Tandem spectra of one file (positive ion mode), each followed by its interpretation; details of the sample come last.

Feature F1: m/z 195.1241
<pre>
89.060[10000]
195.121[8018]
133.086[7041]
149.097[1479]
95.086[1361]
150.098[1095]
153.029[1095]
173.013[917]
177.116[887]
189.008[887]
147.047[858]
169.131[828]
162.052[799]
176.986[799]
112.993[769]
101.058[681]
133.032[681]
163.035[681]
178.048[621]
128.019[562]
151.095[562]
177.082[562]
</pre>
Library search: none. No formula scored well. Fragments with one fitting formula: 133.086 C6H13O3+, 89.060 C4H9O2+. Retention 0.6 min.

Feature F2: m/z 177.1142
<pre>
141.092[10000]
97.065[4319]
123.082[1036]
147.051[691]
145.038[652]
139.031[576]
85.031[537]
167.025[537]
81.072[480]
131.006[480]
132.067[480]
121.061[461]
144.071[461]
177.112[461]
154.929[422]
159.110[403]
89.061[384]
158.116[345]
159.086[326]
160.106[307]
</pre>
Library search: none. No formula scored well. Losses from the precursor: 2 H2O to 141.092, 3 H2O to 123.082. Retention 0.6 min.

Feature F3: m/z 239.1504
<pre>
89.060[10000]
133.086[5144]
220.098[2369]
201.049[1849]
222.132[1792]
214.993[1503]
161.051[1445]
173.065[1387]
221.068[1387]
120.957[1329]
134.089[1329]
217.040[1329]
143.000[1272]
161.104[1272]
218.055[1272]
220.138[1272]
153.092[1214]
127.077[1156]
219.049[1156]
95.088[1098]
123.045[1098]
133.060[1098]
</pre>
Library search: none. No formula scored well. Losses from the precursor: C6H6 to 161.104. Fragments with one fitting formula: 133.086 C6H13O3+. Retention 0.7 min.
